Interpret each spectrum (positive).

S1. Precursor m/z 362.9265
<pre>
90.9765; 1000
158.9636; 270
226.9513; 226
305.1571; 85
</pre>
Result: Reads as salt cluster ion (C2H9O10SNa6+). RT = 18.9 min

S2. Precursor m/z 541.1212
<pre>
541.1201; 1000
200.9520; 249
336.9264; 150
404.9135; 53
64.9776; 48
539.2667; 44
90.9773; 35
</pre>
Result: Reads as siloxane background ion. A better scan would help confirm this. RT = 20.4 min

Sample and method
MS platform: impact II
Run type: blank
Method: positive mode, impact II
Title: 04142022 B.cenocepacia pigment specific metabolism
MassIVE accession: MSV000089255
